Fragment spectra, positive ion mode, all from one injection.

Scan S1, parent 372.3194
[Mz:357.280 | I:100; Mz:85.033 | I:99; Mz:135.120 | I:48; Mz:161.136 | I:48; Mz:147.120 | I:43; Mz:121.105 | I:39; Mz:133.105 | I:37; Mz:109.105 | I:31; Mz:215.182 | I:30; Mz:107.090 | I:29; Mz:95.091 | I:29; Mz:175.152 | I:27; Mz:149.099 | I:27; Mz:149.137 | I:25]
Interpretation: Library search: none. No confident formula. Retention 383 s.

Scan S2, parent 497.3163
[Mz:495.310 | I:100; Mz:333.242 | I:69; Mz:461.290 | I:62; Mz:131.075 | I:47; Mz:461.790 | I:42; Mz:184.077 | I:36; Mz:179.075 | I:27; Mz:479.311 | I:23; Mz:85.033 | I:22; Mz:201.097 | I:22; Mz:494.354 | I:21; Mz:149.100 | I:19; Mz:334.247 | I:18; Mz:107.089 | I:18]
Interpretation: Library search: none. No confident formula. Retention 386 s.

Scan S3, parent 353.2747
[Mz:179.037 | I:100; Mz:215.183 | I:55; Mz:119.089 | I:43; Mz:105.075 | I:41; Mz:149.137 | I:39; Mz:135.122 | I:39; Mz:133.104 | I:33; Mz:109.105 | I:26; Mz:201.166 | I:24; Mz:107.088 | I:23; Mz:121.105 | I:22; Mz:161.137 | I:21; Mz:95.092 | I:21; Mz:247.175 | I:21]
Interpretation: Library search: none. No confident formula. Retention 387 s.

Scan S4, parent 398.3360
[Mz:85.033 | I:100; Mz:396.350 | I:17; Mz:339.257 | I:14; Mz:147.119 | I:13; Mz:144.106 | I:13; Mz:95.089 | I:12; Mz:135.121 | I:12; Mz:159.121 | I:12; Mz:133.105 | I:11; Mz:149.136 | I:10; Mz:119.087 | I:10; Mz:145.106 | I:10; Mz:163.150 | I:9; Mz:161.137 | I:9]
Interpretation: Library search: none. No confident formula. Retention 395 s.

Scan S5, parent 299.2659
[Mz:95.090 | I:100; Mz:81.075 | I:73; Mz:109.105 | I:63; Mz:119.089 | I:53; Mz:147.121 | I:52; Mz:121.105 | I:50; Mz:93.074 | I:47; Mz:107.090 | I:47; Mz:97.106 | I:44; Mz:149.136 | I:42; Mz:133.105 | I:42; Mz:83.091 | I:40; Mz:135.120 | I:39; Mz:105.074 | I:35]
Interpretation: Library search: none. No confident formula. Retention 412 s.

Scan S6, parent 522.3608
[Mz:184.077 | I:100 | label:C12H10NO+; Mz:522.357 | I:23 | label:precursor; Mz:104.111 | I:21; Mz:131.075 | I:8; Mz:125.003 | I:6; Mz:185.078 | I:6; Mz:86.100 | I:5; Mz:504.349 | I:5 | label:C26H51NO6P+ loss of H2O; Mz:519.308 | I:5; Mz:339.292 | I:5 | label:C21H39O3+; Mz:258.114 | I:4; Mz:175.139 | I:2]
Interpretation: The ion is C26H53NO7P+. Likely class: Glycerophospholipids. This scan alone may not settle the call. Retention 415 s.

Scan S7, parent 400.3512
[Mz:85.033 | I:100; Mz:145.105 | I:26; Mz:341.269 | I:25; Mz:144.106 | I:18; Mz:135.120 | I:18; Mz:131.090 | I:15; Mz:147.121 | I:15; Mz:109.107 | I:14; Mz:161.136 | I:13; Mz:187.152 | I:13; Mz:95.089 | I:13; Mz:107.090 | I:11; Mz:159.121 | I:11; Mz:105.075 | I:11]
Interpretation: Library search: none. No confident formula. Retention 419 s.

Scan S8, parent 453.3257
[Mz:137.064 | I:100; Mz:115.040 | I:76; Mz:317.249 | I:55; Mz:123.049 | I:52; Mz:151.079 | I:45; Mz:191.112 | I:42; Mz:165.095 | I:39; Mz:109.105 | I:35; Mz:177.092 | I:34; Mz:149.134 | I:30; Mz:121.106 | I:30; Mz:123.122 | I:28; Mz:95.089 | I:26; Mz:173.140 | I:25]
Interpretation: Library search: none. No confident formula. Retention 420 s.

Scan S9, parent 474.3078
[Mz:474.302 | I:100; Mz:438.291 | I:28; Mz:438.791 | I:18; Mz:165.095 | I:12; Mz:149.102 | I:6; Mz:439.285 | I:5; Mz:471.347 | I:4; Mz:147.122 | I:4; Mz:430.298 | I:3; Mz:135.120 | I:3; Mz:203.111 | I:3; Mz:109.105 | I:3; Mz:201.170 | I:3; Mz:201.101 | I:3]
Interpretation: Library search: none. No confident formula. Retention 426 s.

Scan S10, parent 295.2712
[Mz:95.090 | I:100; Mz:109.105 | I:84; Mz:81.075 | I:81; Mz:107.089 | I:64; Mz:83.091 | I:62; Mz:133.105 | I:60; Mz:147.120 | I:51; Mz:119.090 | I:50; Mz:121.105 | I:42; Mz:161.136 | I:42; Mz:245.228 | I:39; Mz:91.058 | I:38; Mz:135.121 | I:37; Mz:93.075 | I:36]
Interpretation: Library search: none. No confident formula. Retention 459 s.

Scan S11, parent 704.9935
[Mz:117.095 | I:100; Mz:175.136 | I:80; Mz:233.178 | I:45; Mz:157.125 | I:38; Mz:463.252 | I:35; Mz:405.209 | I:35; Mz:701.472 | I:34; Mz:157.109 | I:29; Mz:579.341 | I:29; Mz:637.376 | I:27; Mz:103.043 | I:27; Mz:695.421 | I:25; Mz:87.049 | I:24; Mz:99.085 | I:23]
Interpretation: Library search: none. Tentative formulas, best first: C19H22BrF3KN4O14+ 0.50. Retention 480 s.

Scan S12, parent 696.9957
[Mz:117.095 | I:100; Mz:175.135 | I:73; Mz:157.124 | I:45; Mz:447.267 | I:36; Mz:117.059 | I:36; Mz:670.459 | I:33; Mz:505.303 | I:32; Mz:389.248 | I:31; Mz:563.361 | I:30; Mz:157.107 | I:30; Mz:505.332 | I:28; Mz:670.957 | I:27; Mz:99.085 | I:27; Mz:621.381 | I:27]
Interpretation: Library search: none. No confident formula. Retention 515 s.

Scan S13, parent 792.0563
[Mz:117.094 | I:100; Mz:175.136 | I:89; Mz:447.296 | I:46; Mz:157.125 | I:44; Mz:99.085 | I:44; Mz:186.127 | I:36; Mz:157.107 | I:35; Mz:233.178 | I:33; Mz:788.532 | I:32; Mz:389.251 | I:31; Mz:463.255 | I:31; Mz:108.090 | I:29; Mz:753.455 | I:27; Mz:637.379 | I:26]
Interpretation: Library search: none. No confident formula. Retention 518 s.

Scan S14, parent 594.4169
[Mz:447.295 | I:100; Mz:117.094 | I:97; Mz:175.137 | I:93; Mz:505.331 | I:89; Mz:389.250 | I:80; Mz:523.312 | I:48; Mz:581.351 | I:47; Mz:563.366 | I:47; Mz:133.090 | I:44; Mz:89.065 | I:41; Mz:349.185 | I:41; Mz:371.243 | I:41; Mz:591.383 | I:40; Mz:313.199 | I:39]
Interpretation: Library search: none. No confident formula. Retention 528 s.

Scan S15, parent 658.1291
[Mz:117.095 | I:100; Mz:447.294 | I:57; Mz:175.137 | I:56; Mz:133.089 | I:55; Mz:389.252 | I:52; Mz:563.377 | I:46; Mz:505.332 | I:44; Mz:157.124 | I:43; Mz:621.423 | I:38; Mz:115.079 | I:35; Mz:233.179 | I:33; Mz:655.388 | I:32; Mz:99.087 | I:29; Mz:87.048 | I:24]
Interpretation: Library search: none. No confident formula. Retention 533 s.

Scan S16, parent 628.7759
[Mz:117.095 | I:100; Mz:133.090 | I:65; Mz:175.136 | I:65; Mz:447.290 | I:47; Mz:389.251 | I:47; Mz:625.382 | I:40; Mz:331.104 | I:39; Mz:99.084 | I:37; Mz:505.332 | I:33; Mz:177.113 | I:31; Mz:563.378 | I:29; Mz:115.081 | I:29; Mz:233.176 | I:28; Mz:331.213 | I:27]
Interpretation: Likely siloxane background ion. This scan alone may not settle the call. Retention 535 s.

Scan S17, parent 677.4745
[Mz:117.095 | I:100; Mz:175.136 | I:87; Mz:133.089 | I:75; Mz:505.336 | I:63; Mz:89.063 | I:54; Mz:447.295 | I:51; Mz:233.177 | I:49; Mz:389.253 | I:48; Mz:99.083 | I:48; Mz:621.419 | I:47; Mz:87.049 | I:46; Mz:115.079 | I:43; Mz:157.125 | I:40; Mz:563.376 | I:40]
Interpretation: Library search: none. No confident formula. Retention 543 s.

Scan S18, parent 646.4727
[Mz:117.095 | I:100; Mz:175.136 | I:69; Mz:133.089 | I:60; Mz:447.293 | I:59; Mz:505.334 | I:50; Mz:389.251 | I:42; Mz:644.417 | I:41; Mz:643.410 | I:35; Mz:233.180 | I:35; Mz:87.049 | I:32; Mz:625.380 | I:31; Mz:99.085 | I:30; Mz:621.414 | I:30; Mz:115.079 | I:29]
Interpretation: Tentative composition C31H68NO12+. This spectrum alone may not be enough to confirm it. Much of the strong signal is not assigned to this ion. Retention 546 s.

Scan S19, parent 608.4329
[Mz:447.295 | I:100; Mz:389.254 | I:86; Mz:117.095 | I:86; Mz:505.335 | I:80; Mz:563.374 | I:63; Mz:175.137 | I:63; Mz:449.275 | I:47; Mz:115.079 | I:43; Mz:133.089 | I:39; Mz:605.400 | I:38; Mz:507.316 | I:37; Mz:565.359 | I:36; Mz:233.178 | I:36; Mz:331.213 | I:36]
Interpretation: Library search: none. No confident formula. Precursor loses C2H7N to 563.374. Retention 566 s.

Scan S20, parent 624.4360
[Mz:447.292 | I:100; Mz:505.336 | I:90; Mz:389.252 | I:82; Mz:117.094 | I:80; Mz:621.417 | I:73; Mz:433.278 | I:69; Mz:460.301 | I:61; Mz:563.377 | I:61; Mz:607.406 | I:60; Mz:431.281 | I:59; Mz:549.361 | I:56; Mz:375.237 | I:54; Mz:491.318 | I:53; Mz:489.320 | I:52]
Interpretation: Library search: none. Tentative formulas, best first: C37H58N3O5+ 0.10. Retention 611 s.

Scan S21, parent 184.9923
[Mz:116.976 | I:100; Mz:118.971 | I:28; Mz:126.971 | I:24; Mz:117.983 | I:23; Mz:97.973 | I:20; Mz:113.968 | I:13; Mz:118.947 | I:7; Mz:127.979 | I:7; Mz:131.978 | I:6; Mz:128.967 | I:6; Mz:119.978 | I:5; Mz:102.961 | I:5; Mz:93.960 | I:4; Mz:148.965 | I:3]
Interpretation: Likely inorganic or metal-containing ion. Retention 746 s.

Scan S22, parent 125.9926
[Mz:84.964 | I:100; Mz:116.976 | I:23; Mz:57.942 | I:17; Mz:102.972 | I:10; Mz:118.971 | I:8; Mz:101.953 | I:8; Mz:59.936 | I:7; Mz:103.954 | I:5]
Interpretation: Likely inorganic or metal-containing ion. Retention 747 s.

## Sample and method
Organism or sample type: Mus musculus
Instrument: impact
Latitude and longitude as deposited: 32.84 N, 117.26 W
Treatment: Trypanosoma cruzi infection (CL+Luc)
Health: Chagas disease (infected)
Extract: 50% methanol
Method: LC-MS C18 positive ESI, maXis Impact
Material: feces
Infection phase: post
Time: day 35 post-infection
Keywords: Chagas, fecal, Trypanosoma cruzi
Repository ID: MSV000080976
